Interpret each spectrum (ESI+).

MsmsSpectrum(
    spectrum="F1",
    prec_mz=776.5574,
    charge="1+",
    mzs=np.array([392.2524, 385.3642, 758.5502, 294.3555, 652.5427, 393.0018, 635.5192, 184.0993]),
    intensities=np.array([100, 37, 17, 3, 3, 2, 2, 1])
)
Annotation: Ion formula probably C45H79NO7P+. This scan alone may not settle the call. Eluted at 21.3 min.

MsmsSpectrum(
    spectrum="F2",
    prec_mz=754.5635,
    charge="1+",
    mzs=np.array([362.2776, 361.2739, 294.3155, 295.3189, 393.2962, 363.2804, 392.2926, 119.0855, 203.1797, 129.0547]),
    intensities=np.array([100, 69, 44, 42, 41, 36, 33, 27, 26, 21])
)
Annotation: Small ions: 129.0547 C6H9O3+, 119.0855 C9H11+. Eluted at 21.7 min.

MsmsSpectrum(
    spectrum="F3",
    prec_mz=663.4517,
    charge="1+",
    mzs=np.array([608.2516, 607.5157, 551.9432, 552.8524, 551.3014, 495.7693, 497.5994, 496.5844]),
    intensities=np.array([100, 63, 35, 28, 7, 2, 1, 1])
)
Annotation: Ion formula C42H64O4P+; adduct and structure open. This scan alone may not settle the call. Some main peaks are unassigned, so the spectrum may be mixed. Eluted at 20.9 min.

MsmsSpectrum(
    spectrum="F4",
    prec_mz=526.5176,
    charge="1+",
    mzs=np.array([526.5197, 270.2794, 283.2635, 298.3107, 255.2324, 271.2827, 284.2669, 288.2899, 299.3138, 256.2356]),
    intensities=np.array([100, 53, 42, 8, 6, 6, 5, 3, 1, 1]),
    annotation=["C33H68NO3+ (precursor)", "C17H36NO+", "C18H35O2+", "C19H40NO+", "C16H31O2+", "", "", "C17H38NO2+", "", ""]
)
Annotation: Ion formula C33H68NO3+; adduct and structure open. This scan alone may not settle the call. Eluted at 22.7 min.

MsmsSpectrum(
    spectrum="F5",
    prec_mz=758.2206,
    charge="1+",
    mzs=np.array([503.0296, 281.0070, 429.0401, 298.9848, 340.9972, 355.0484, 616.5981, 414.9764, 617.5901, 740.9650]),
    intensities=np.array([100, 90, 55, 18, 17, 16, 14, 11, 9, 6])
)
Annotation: Reads as siloxane background ion. This scan alone may not settle the call. Eluted at 22.6 min.

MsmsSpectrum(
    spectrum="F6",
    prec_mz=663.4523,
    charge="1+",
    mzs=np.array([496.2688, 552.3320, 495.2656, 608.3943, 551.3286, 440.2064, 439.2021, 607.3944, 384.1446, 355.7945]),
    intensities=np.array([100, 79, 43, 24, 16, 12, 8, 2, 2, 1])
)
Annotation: [M+H]+ of C42H63O4P, probably Tris(2,4-di-tert-butylphenyl)phosphate, CC(C)(C)c1ccc(OP(=O)(Oc2ccc(C(C)(C)C)cc2C(C)(C)C)Oc2ccc(C(C)(C)C)cc2C(C)(C)C)c(C(C)(C)C)c1. Eluted at 21.3 min.

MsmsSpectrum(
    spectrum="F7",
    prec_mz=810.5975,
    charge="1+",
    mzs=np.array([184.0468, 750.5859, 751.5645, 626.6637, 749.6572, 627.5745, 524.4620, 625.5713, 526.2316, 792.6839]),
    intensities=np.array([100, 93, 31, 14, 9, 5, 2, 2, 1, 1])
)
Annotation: Ion formula C46H85NO8P+; adduct and structure open. This scan alone may not settle the call. Eluted at 20.6 min.

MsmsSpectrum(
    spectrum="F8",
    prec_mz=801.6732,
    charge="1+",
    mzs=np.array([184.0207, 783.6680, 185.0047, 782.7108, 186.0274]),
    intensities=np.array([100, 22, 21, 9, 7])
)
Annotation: Ion formula probably C46H92N2O6P+. The selected precursor is its M+2 isotope peak. Eluted at 22.4 min.

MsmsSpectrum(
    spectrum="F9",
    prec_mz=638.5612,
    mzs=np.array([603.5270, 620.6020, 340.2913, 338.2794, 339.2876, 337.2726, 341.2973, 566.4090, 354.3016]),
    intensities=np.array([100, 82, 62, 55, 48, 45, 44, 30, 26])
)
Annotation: Ion formula probably C39H74NO5+. The selected precursor is its M+2 isotope peak. Eluted at 22.3 min.

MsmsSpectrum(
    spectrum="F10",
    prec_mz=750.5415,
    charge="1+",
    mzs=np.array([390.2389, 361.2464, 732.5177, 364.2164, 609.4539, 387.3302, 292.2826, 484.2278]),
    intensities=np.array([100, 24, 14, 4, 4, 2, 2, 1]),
    annotation=["C19H37NO5P+", "", "", "", "", "", "", ""]
)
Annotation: Ion formula C43H77NO7P+; adduct and structure open. Class: Glycerophospholipids. This scan alone may not settle the call. Eluted at 20.3 min.

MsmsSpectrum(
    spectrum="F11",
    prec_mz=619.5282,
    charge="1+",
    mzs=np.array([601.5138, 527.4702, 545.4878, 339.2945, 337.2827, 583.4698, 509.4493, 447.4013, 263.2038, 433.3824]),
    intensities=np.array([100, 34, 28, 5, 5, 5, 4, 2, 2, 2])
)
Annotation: Ion formula C39H71O5+; adduct and structure open. This scan alone may not settle the call. Eluted at 22.3 min.

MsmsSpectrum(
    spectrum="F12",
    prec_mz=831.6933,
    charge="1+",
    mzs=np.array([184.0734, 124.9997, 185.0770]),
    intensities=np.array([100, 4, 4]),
    annotation=["C5H15NO4P+", "", ""]
)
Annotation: Likely formula C47H95N2O7P ([M+H]+, ion C47H96N2O7P+). Eluted at 22.4 min.

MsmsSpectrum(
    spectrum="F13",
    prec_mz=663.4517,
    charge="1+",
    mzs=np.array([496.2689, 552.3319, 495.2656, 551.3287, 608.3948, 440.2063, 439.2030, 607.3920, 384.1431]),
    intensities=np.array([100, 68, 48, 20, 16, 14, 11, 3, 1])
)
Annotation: [M+H]+ of C42H63O4P, probably Tris(2,4-di-tert-butylphenyl)phosphate, CC(C)(C)c1ccc(OP(=O)(Oc2ccc(C(C)(C)C)cc2C(C)(C)C)Oc2ccc(C(C)(C)C)cc2C(C)(C)C)c(C(C)(C)C)c1. Eluted at 21.2 min.

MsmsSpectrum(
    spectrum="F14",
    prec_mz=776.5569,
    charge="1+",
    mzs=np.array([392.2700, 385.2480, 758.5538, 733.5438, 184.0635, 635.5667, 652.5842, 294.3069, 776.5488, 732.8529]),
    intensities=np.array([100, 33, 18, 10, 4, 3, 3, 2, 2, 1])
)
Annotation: Likely formula C45H78NO7P ([M+H]+, ion C45H79NO7P+). This scan alone may not settle the call. Eluted at 21.5 min.

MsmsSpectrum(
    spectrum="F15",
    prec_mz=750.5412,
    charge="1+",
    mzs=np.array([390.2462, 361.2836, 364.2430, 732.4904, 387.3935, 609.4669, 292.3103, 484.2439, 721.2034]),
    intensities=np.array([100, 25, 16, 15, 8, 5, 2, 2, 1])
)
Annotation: Ion formula probably C43H77NO7P+. Class: Glycerophospholipids. This scan alone may not settle the call. Eluted at 20.1 min.

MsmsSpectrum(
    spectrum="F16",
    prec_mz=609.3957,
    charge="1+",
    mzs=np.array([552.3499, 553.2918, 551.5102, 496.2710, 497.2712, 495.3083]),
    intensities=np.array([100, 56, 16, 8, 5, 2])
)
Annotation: Likely formula C38H55O4P ([M+H]+, ion C38H56O4P+). The selected precursor is its M+2 isotope peak. Eluted at 21.0 min.

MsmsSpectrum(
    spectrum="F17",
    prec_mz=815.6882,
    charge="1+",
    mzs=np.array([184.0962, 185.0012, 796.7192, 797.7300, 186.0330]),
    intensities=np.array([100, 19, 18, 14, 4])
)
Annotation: Ion formula probably C47H94N2O6P+. The selected precursor is its M+2 isotope peak. Eluted at 23.0 min.

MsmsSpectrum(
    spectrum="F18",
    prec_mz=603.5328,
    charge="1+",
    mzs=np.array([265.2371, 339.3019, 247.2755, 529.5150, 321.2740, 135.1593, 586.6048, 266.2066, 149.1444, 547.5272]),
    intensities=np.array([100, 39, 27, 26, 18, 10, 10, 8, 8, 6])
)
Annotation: Ion formula probably C39H71O4+. Some main peaks are unassigned, so the spectrum may be mixed. Eluted at 23.2 min.

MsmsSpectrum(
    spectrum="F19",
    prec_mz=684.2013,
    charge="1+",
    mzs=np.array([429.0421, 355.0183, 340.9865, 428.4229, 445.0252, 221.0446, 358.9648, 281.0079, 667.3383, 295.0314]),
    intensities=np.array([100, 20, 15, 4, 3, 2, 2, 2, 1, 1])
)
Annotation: Reads as siloxane background ion. This scan alone may not settle the call. Eluted at 21.6 min.

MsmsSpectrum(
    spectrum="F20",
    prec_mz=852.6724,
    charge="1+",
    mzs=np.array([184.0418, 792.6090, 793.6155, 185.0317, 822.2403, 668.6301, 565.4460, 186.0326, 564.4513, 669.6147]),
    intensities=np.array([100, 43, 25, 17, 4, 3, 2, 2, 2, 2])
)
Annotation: Ion formula probably C50H93NO7P+. The selected precursor is its M+2 isotope peak. Eluted at 22.8 min.

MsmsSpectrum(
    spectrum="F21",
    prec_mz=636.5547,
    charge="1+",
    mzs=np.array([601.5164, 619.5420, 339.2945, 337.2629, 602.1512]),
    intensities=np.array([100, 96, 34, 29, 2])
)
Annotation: Ion formula probably C39H74NO5+. Eluted at 22.4 min.

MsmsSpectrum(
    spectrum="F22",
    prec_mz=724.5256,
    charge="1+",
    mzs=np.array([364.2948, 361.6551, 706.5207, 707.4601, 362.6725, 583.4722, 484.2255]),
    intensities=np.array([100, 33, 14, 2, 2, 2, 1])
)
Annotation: Ion formula probably C41H75NO7P+. This scan alone may not settle the call. Eluted at 19.9 min.

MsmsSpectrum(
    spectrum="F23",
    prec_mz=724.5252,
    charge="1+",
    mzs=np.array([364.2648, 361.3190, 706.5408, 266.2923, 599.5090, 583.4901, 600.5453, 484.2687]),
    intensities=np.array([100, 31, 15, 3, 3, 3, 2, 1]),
    annotation=["C25H34NO+", "", "", "", "", "", "", ""]
)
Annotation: Ion formula probably C41H75NO7P+. Eluted at 20.1 min.

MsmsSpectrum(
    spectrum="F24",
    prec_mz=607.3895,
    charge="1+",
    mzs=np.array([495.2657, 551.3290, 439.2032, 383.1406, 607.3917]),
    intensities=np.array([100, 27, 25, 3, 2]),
    annotation=["C30H40O4P+", "C34H48O4P+ loss of C4H8", "C26H32O4P+", "", "C38H56O4P+ (precursor)"]
)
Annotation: Likely formula C38H55O4P ([M+H]+, ion C38H56O4P+). Class: Organic phosphoric acids and derivatives. Eluted at 20.9 min.
Candidates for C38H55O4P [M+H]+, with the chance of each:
  CC(C)(C)c1ccc(OP(=O)(Oc2ccc(C(C)(C)C)cc2C(C)(C)C)Oc2ccc(C(C)(C)C)cc2C(C)(C)C)cc1 (in silico), p=0.16
  (2-tert-butylphenyl) bis(2,4-ditert-butylphenyl) phosphate, CC(C)(C)c1ccc(OP(=O)(Oc2ccccc2C(C)(C)C)Oc2ccc(C(C)(C)C)cc2C(C)(C)C)c(C(C)(C)C)c1, p=0.04
  other, p=0.80

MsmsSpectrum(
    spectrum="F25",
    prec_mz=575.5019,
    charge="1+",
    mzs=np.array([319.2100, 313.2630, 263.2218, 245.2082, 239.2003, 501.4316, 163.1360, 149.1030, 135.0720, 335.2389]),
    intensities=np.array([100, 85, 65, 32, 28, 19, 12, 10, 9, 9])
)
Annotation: Ion formula C37H67O4+; adduct and structure open. This scan alone may not settle the call. Some main peaks are unassigned, so the spectrum may be mixed. Eluted at 22.2 min.

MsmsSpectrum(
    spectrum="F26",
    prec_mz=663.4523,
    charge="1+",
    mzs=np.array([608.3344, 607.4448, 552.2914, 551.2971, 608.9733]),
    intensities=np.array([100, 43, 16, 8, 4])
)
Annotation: Ion formula C42H64O4P+; adduct and structure open. This scan alone may not settle the call. Some main peaks are unassigned, so the spectrum may be mixed. Eluted at 21.3 min.

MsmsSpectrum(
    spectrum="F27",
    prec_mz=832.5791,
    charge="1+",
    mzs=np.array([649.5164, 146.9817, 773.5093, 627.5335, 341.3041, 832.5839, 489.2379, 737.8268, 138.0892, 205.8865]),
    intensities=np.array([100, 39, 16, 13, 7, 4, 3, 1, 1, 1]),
    annotation=["", "C2H5NaO4P+", "C43H75NaO8P+ loss of C3H9N", "", "C21H41O3+", "C46H84NNaO8P+ (precursor)", "", "", "", ""]
)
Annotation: Tentatively the lipid PC 38:4 (C46H84NO8P, [M+Na]+). Eluted at 20.4 min.

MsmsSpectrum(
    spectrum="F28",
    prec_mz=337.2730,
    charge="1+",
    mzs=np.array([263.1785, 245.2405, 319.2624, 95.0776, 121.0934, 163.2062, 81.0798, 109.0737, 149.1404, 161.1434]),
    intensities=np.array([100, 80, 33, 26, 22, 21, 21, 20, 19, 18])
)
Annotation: Ion formula probably C21H37O3+. Some main peaks are unassigned, so the spectrum may be mixed. Eluted at 22.4 min.

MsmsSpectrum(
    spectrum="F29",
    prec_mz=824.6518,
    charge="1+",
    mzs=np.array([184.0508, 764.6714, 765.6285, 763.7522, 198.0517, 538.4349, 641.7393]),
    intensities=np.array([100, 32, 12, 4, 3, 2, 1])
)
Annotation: Ion formula probably C48H91NO7P+. This scan alone may not settle the call. Eluted at 22.7 min.

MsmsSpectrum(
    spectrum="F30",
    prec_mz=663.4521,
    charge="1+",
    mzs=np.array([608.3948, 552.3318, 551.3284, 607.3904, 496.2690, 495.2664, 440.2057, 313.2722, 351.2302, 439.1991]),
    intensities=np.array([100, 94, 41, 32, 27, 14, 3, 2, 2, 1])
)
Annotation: Ion formula probably C42H64O4P+. Eluted at 21.6 min.

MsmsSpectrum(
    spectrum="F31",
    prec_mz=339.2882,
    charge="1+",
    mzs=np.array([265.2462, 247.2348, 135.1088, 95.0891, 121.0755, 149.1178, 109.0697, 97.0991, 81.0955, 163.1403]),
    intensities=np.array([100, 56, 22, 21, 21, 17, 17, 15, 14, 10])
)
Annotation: Ion formula C21H39O3+; adduct and structure open. This scan alone may not settle the call. Some main peaks are unassigned, so the spectrum may be mixed. Eluted at 23.2 min.

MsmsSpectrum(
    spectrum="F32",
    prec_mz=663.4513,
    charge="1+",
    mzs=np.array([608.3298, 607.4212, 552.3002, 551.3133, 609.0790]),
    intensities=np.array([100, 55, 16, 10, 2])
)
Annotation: Ion formula C42H64O4P+; adduct and structure open. This scan alone may not settle the call. Some main peaks are unassigned, so the spectrum may be mixed. Eluted at 21.0 min.

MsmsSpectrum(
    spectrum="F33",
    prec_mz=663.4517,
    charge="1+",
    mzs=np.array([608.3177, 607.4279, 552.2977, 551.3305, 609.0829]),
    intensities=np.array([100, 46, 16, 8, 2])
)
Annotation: Ion formula C42H64O4P+; adduct and structure open. This scan alone may not settle the call. Some main peaks are unassigned, so the spectrum may be mixed. Eluted at 21.2 min.

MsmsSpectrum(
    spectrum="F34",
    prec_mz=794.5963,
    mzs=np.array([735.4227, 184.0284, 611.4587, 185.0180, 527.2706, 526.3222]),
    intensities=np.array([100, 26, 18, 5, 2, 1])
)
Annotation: Ion formula probably C46H83NO7P+. The selected precursor is its M+2 isotope peak. Eluted at 19.7 min.

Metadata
Species: Homo sapiens
Extract: modified Folch chloroform/methanol
Method: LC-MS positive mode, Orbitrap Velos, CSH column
Material: plasma
Study: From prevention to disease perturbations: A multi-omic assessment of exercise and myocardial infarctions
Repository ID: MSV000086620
